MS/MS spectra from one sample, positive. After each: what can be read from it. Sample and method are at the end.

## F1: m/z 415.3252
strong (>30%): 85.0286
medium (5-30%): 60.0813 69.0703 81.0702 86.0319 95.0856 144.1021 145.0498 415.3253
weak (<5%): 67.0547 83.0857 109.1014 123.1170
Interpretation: A weak lead: CAR 16:1;O, C23H43NO5, [M+H]+. The selected precursor is its M+1 isotope peak. Confidence 0.58. It comes off at 4.6 min.

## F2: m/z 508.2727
strong (>30%): 126.0222 [C2H8NO3S+] 151.0756 [C9H11O2+]
medium (5-30%): 81.0701 [C6H9+] 95.0856 [C7H11+] 109.1015 [C8H13+] 123.1169 [C9H15+] 130.0503 [C5H8NO3+] 135.1171 [C10H15+] 152.0792 165.0912 [C10H13O2+] 177.0914 [C11H13O2+] 191.1068 [C12H15O2+] 205.1225 [C13H17O2+] 222.0795 [C8H16NO4S+] 234.0794 [C9H16NO4S+] 358.2053 [C18H32NO4S+ loss of C9H10O2]
weak (<5%): 107.0857 [C8H11+] 149.1327 [C11H17+]
Interpretation: Likely formula C27H41NO6S ([M+H]+, ion C27H42NO6S+). Confidence 0.90. It comes off at 4.6 min.
Structure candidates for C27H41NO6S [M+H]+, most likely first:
  CC(=CCCC1(C)CCc2cc(O)c(C)c(C)c2O1)CCC=C(C)CCC(=O)NCCS(=O)(=O)O (in silico) (0.21)
  none of these (0.79)

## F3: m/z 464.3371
strong (>30%): 95.0857 [C7H11+] 97.1014 [C7H13+] 209.1327 [C16H17+] 241.1955 [C18H25+] 267.1747 269.1903 393.2791 [C27H37O2+ loss of H9NO3] 405.2616 411.2897 [C27H39O3+ loss of 2 H2O + NH3]
medium (5-30%): 81.0701 [C6H9+] 145.1011 [C11H13+] 211.1482 [C16H19+] 251.1793 [C19H23+] 268.1804 351.2319 [C24H31O2+ loss of C3H15NO3] 365.2846 [C26H37O+ loss of CH9NO4] 394.2828 395.2946
Interpretation: Likely formula C27H42O5 ([M+NH4]+, ion C27H46NO5+). Likely class: Steroids and steroid derivatives. Confidence 0.88. It comes off at 4.3 min.

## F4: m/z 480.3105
strong (>30%): 308.2951 [C20H38NO+ loss of C3H9O6P]
medium (5-30%): 309.2985 339.2898 [C21H39O3+ loss of C2H8NO4P]
Interpretation: [M+H]+ of C23H46NO7P; a weak lead is GP-NAE 18:1, CCCCCCCCC=CCCCCCCCC(=O)NCCOP(=O)(O)OCC(O)CO or something close to it. Confidence 0.60. It comes off at 5.1 min.
Structure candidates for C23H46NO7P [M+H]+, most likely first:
  GP-NAE 18:1, CCCCCCCCC=CCCCCCCCC(=O)NCCOP(=O)(O)OCC(O)CO (0.60)
  CCCCCCCCC=CCCCCCCCC(=O)C(CN)OP(=O)(O)OCC(O)CO (0.04)
  none of these (0.36)

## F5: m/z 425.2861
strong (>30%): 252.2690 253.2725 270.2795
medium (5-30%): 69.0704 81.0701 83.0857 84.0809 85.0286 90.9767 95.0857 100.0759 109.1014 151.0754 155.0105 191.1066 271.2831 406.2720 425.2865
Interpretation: By mass alone: 109.1014 C8H13+, 100.0759 C5H10NO+, 95.0857 C7H11+, 85.0286 C4H5O2+, 84.0809 C5H10N+, 83.0857 C6H11+, 81.0701 C6H9+, 69.0704 C5H9+. It comes off at 5.0 min.

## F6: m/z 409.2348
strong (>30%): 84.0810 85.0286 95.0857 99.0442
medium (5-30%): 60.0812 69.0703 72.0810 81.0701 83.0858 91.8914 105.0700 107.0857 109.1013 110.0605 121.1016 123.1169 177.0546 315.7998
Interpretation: By mass alone: 123.1169 C9H15+, 121.1016 C9H13+, 110.0605 C6H8NO+, 109.1013 C8H13+, 107.0857 C8H11+, 105.0700 C8H9+, 99.0442 C5H7O2+, 95.0857 C7H11+, 85.0286 C4H5O2+, 84.0810 C5H10N+, 83.0858 C6H11+, 81.0701 C6H9+, 72.0810 C4H10N+, 69.0703 C5H9+, 60.0812 C3H10N+. It comes off at 4.9 min.

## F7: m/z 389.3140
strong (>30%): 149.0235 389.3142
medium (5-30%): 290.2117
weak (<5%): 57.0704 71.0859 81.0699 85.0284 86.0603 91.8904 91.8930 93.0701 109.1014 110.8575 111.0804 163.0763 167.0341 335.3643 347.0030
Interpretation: Composition C22H42N2NaO2+; not identified further. Another ion of the same compound would help confirm this. It comes off at 4.6 min.

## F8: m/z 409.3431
strong (>30%): 84.0810 [C5H10N+] 85.0286 [C4H5O2+] 355.2634 356.2670
medium (5-30%): 81.0701 [C6H9+] 95.0857 [C7H11+] 107.0854 [C8H11+] 121.1014 [C9H13+] 130.0865 [C6H12NO2+] 135.1172 [C10H15+] 147.1129 [C6H15N2O2+] 243.2110 337.2528 338.2561 [C19H34N2O3+•] 346.3108 [C23H40NO+ loss of CH5NO2] 373.2739 374.2782 409.3431 [C24H45N2O3+ precursor]
Interpretation: Likely formula C24H44N2O3 ([M+H]+, ion C24H45N2O3+). Likely class: Carboxylic acids and derivatives. Confidence 0.86. It comes off at 4.8 min.

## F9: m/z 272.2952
strong (>30%): 254.2846 [C17H36N+ loss of H2O]
medium (5-30%): 69.0703 [C5H9+] 83.0858 [C6H11+ loss of C11H27NO] 97.1013 [C7H13+ loss of C10H25NO] 255.2880 272.2951 [C17H38NO+ precursor]
weak (<5%): 55.0548 57.0704 192.1387
Interpretation: A weak lead: SPB 17:0;O, C17H37NO, [M+H]+. Confidence 0.77. It comes off at 4.8 min.

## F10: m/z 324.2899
strong (>30%): 60.0449 [C2H6NO+] 306.2800 [C20H36NO+ loss of H2O]
medium (5-30%): 67.0546 [C5H7+] 69.0703 [C5H9+] 79.0545 [C6H7+] 81.0702 [C6H9+] 91.8926 93.0702 [C7H9+] 95.0857 [C7H11+] 97.0648 [C6H9O+] 105.0701 [C8H9+] 107.0857 [C8H11+] 109.1015 [C8H13+] 125.0211 203.0178 223.1308 261.1485 324.2901 [C20H38NO2+ precursor]
Interpretation: A weak lead: NAE 18:2, C20H37NO2, [M+H]+. Confidence 0.56. It comes off at 4.5 min.

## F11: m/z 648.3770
strong (>30%): 165.0912 [C10H13O2+]
medium (5-30%): 60.0651 77.0795 91.8916 98.9844 107.0855 [C8H11+] 109.1014 [C8H13+] 121.1012 [C9H13+] 123.1170 [C9H15+] 135.1170 [C10H15+] 147.1172 [C11H15+] 155.0107 166.0944 167.0704 [C9H11O3+] 171.1177 [C13H15+] 308.2977 311.2664 497.5089
Interpretation: Likely formula C35H50O10 ([M+NH4]+, ion C35H54NO10+). Confidence 0.88. It comes off at 5.2 min.

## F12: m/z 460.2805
strong (>30%): 176.9927 [C3H7NaO5P+] 417.2383 [C19H39NaO6P+ loss of C2H5N]
medium (5-30%): 81.0703 [C6H9+] 85.0286 [C4H5O2+] 91.8923 95.0860 [C7H11+] 99.0442 [C5H7O2+] 119.0858 [C9H11+] 120.9662 121.1014 [C9H13+] 123.1167 [C9H15+] 145.9980 [C2H6NNaO3P+] 195.0032 [C3H9NaO6P+] 253.0899 399.2266 [C19H37NaO5P+ loss of C2H7NO] 408.0825 418.2426 460.2807 [C21H44NNaO6P+ precursor]
Interpretation: A weak lead: LPE O-16:1, C21H44NO6P, [M+Na]+. Confidence 0.52. It comes off at 5.2 min.

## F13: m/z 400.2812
strong (>30%): 133.0610 [C4H9N2O3+]
medium (5-30%): 87.0555 [C3H7N2O+] 130.0501 [C5H8NO3+] 173.0560 [C6H9N2O4+] 268.2275 [C16H30NO2+ loss of C4H8N2O3]
weak (<5%): 74.0240 81.0702 88.0395 [C3H6NO2+] 95.0857 134.0642 211.2057 240.2327 [C15H30NO+ loss of C5H8N2O4]
Interpretation: [M+H]+ of C20H37N3O5; a weak lead is CCCCCCCCCCCCCC(=O)NCC(=O)NC(CC(N)=O)C(=O)O or something close to it. Confidence 0.68. It comes off at 4.8 min.
Structure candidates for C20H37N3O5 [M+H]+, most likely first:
  CCCCCCCCCCCCCC(=O)NCC(=O)NC(CC(N)=O)C(=O)O (0.68)
  none of these (0.32)

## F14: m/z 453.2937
strong (>30%): 128.0321 [C3H7NNaO3+] 453.2941 [C22H42N2NaO6+ precursor]
medium (5-30%): 69.0703 [C5H9+] 81.0701 [C6H9+] 82.0735 83.0858 [C6H11+] 85.0286 [C4H5O2+] 93.0702 [C7H9+] 95.0857 [C7H11+] 98.9844 109.1013 [C8H13+] 110.0216 [C3H5NNaO2+] 123.1169 [C9H15+] 126.0221 133.1013 [C10H13+] 155.0103 313.2740 [C19H37O3+ loss of C3H5N2NaO3] 366.2620 [C19H37NNaO4+ loss of C3H5NO2]
Interpretation: Likely formula C22H42N2O6 ([M+Na]+, ion C22H42N2NaO6+). Another ion of the same compound would help confirm this. Confidence 0.85. It comes off at 5.2 min.

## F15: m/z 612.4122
strong (>30%): 81.0701 [C6H9+] 95.0856 [C7H11+] 141.0184 [C6H5O4+] 231.1747 [C16H23O+] 365.3213 383.3313 [C27H43O+] 401.3419 [C27H45O2+]
medium (5-30%): 69.0703 [C5H9+] 89.0598 109.1014 [C8H13+] 135.1169 [C10H15+] 147.1172 [C11H15+] 201.1642 [C15H21+] 213.1638 [C16H21+] 217.1590 [C15H21O+] 255.2112 [C19H27+] 384.3342 402.3457
Interpretation: Likely formula C33H54O9 ([M+NH4]+, ion C33H58NO9+). Confidence 0.87. It comes off at 4.8 min.

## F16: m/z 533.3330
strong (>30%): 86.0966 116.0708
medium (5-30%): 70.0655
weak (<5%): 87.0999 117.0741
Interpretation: By mass alone: 116.0708 C5H10NO2+, 86.0966 C5H12N+, 70.0655 C4H8N+. It comes off at 4.4 min.

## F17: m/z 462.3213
strong (>30%): 85.0286 [C4H5O2+] 462.3217 [C27H44NO5+ precursor]
medium (5-30%): 60.0813 [C3H10N+] 67.0546 [C5H7+] 79.0545 [C6H7+] 81.0701 [C6H9+] 91.0543 [C7H7+] 93.0700 [C7H9+] 95.0856 [C7H11+] 105.0701 [C8H9+] 107.0856 [C8H11+] 117.0700 [C9H9+] 119.0857 [C9H11+] 121.1013 [C9H13+] 133.1013 [C10H13+] 144.1019 [C7H14NO2+] 145.1013 [C11H13+] 159.1172 [C12H15+]
Interpretation: A weak lead: CAR 20:5;O, C27H43NO5, [M+H]+. Confidence 0.79. It comes off at 4.5 min.

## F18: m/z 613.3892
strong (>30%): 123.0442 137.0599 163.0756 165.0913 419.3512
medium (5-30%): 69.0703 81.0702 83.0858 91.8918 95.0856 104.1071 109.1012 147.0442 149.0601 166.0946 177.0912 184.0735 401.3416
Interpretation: By mass alone: 165.0913 C10H13O2+, 137.0599 C8H9O2+, 123.0442 C7H7O2+, 109.1012 C8H13+, 104.1071 C5H14NO+, 95.0856 C7H11+, 83.0858 C6H11+, 81.0702 C6H9+, 69.0703 C5H9+. Tentative formulas, best first: C32H57N2O7S+ (91% of fragment height). It comes off at 5.1 min.

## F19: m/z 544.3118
strong (>30%): 123.0442 [C7H7O2+] 333.2427 [C21H33O3+] 351.2534 [C21H35O4+ loss of C6H11NO6]
medium (5-30%): 89.0598 [C4H9O2+] 91.8916 95.0856 [C7H11+] 109.1013 [C8H13+] 111.0442 [C6H7O2+] 124.0476 147.0443 [C9H7O2+] 184.0735 [C9H12O4+•] 334.2462 352.2573 357.2428
weak (<5%): 81.0701 [C6H9+] 85.0286 [C4H5O2+] 86.0966 305.2478 [C20H33O2+]
Interpretation: Likely formula C27H42O10 ([M+NH4]+, ion C27H46NO10+). Confidence 0.86. It comes off at 4.5 min.
Structure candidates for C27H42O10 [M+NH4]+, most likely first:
  O=C(O)CCCCCCCCCCCCCCc1cc(O)cc(OC2OC(C(=O)O)C(O)C(O)C2O)c1 (in silico) (0.15)
  none of these (0.85)

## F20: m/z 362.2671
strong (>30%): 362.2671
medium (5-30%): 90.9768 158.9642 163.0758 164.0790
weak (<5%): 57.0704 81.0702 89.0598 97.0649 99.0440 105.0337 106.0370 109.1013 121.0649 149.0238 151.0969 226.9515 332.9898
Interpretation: By mass alone: 151.0969 C6H15O4+, 121.0649 C8H9O+, 109.1013 C8H13+, 99.0440 C5H7O2+, 97.0649 C6H9O+, 89.0598 C4H9O2+, 81.0702 C6H9+, 57.0704 C4H9+. It comes off at 4.6 min.

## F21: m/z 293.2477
strong (>30%): 67.0546 [C5H7+] 81.0701 [C6H9+] 95.0857 [C7H11+ loss of C12H22O2] 109.1013 [C8H13+ loss of C11H20O2] 231.1384
medium (5-30%): 69.0702 [C5H9+] 83.0857 [C6H11+] 93.0700 [C7H9+] 107.0857 [C8H11+ loss of C11H22O2] 121.1013 [C9H13+ loss of C10H20O2] 123.1169 [C9H15+ loss of C10H18O2] 135.1171 [C10H15+ loss of C9H18O2] 137.1327 [C10H17+ loss of C9H16O2] 151.1120 [C10H15O+ loss of C9H18O] 173.1326 259.1334 277.1436 293.2477 [C19H33O2+ precursor]
Interpretation: A weak lead: FA 18:3 methyl ester, C19H32O2, [M+H]+. Confidence 0.82. It comes off at 4.3 min.

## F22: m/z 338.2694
strong (>30%): 62.0606 [C2H8NO+] 320.2588 [C20H34NO2+ loss of H2O]
medium (5-30%): 67.0547 [C5H7+] 69.0703 [C5H9+] 71.0860 [C5H11+] 81.0701 [C6H9+] 95.0856 [C7H11+] 99.0806 [C6H11O+] 133.1012 [C10H13+] 135.1169 [C10H15+] 151.1120 [C10H15O+ loss of C10H21NO2] 161.1327 [C12H17+ loss of C8H19NO3] 179.1434 [C12H19O+ loss of C8H17NO2] 222.1855 [C14H24NO+ loss of C6H12O2] 240.1956 [C14H26NO2+ loss of C6H10O] 259.2060 [C18H27O+ loss of C2H9NO2] 321.2623 338.2690 [C20H36NO3+ precursor]
Interpretation: Probably NAE 18:3;O, C20H35NO3, as [M+H]+. Confidence 0.81. It comes off at 4.7 min.

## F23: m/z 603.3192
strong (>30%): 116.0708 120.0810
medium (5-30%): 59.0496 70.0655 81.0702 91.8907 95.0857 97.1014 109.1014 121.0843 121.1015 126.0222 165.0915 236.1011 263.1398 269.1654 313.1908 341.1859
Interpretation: By mass alone: 165.0915 C10H13O2+, 121.1015 C9H13+, 120.0810 C8H10N+, 116.0708 C5H10NO2+, 109.1014 C8H13+, 97.1014 C7H13+, 95.0857 C7H11+, 81.0702 C6H9+, 70.0655 C4H8N+, 59.0496 C3H7O+. It comes off at 4.5 min.

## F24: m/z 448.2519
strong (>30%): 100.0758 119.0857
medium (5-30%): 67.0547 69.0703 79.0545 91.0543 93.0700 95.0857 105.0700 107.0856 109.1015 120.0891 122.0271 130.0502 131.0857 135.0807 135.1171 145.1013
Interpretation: Tentative formulas, best first: C25H38NO4S+ (94% of fragment height). Top candidate: [M+H]+ of C25H37NO4S. Assuming C25H38NO4S+: assigned ions: 145.1013 C11H13+, 135.1171 C10H15+, 135.0807 C9H11O+, 131.0857 C10H11+, 130.0502 C5H8NO3+, 122.0271 C3H8NO2S+, 119.0857 C9H11+, 109.1015 C8H13+, 107.0856 C8H11+, 105.0700 C8H9+, 100.0758 C5H10NO+, 95.0857 C7H11+, 93.0700 C7H9+, 91.0543 C7H7+, 79.0545 C6H7+, 69.0703 C5H9+, 67.0547 C5H7+. It comes off at 4.7 min.

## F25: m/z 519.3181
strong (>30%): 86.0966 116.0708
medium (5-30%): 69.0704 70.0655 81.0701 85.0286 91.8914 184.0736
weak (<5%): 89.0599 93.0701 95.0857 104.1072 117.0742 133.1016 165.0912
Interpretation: By mass alone: 116.0708 C5H10NO2+, 86.0966 C5H12N+, 85.0286 C4H5O2+, 81.0701 C6H9+, 70.0655 C4H8N+, 69.0704 C5H9+. Tentative formulas, best first: C27H43N4O6+ (87% of fragment height). It comes off at 4.4 min.

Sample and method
Organism or sample type: Mus musculus
Mass spectrometer: Q Exactive
Sample: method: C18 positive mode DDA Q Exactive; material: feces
Dataset: Maternal Infant Mouse Antibiotics
Tags: antibiotics, milk
Accession: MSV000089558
